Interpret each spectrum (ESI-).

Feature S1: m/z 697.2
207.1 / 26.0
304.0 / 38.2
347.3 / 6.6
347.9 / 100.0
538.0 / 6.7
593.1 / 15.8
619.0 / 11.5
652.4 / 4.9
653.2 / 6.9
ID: Tentatively Ampicillin, CC1(C)SC2C(NC(=O)C(N)c3ccccc3)C(=O)N2C1C(=O)O or a related isomer (C16H19N3O4S, [2M-H]-). This ion alone may not settle the call. It comes off at 13.3 min. Energy setting: 35.

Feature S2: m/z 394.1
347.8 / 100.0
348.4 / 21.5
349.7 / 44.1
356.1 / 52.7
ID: Tentative composition C17H20N3O6S-. This ion alone may not settle the call. It comes off at 13.3 min. Energy setting: 35.

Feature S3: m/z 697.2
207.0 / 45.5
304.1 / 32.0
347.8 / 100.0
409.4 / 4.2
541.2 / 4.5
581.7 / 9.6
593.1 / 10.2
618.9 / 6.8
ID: Tentative composition C32H37N6O8S2-. This ion alone may not settle the call. It comes off at 13.3 min. Energy setting: 35.

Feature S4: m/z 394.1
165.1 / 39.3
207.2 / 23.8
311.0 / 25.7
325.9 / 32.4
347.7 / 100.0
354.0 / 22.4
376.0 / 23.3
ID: Tentative composition C17H20N3O6S-. This ion alone may not settle the call. It comes off at 13.3 min. Energy setting: 35.

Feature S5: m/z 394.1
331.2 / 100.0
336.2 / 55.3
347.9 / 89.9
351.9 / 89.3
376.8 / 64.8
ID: Tentative composition C17H20N3O6S-. This ion alone may not settle the call. It comes off at 13.4 min. Energy setting: 35.

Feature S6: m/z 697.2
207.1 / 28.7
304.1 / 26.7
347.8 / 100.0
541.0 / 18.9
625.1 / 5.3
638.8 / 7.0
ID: Tentative composition C32H37N6O8S2-. This ion alone may not settle the call. It comes off at 13.4 min. Energy setting: 35.

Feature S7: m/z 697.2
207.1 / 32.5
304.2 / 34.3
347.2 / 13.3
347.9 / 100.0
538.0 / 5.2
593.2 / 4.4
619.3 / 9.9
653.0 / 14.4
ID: Tentatively Ampicillin, CC1(C)SC2C(NC(=O)C(N)c3ccccc3)C(=O)N2C1C(=O)O or a related isomer (C16H19N3O4S, [2M-H]-). This ion alone may not settle the call. It comes off at 13.4 min. Energy setting: 35.

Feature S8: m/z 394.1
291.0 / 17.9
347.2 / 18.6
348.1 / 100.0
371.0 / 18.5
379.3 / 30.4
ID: Tentative composition C17H20N3O6S-. This ion alone may not settle the call. It comes off at 13.4 min. Energy setting: 35.

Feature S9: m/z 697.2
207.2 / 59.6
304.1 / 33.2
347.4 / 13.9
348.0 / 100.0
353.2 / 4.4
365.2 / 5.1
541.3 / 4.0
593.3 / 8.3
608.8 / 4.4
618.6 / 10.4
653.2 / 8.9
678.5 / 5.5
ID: Tentatively Ampicillin, CC1(C)SC2C(NC(=O)C(N)c3ccccc3)C(=O)N2C1C(=O)O or a related isomer (C16H19N3O4S, [2M-H]-). This ion alone may not settle the call. It comes off at 13.9 min. Energy setting: 35.

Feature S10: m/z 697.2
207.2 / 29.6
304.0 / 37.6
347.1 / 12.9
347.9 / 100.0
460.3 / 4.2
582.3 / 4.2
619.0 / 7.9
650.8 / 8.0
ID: Tentative composition C32H37N6O8S2-. This ion alone may not settle the call. It comes off at 13.9 min. Energy setting: 35.

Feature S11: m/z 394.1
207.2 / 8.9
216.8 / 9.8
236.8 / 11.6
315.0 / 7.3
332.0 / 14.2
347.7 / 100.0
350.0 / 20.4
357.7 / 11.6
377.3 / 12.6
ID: Tentative composition C17H20N3O6S-. This ion alone may not settle the call. It comes off at 13.9 min. Energy setting: 35.

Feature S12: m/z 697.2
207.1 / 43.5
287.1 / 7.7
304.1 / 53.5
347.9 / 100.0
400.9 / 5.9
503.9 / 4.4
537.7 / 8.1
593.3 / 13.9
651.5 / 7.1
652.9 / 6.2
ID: Tentative composition C32H37N6O8S2-. This ion alone may not settle the call. It comes off at 13.9 min. Energy setting: 35.

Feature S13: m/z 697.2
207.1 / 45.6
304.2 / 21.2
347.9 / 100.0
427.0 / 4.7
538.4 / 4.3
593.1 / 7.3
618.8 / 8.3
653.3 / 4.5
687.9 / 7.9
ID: Tentative composition C32H37N6O8S2-. This ion alone may not settle the call. It comes off at 14.0 min. Energy setting: 35.

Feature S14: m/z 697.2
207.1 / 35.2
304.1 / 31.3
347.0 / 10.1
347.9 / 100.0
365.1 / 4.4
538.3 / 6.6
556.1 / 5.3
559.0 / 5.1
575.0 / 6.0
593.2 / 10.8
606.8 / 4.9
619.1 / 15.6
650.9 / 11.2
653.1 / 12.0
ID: Tentative composition C32H37N6O8S2-. This ion alone may not settle the call. It comes off at 14.0 min. Energy setting: 35.

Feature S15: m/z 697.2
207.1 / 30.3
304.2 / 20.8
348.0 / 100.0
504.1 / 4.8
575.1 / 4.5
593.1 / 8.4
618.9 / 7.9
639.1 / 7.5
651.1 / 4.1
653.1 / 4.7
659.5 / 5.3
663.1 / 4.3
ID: [2M-H]- of C16H19N3O4S; probably Ampicillin, CC1(C)SC2C(NC(=O)C(N)c3ccccc3)C(=O)N2C1C(=O)O or a near isomer. This ion alone may not settle the call. It comes off at 14.0 min. Energy setting: 35.

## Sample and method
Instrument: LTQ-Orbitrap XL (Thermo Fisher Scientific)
Sample metadata: blank injection
Data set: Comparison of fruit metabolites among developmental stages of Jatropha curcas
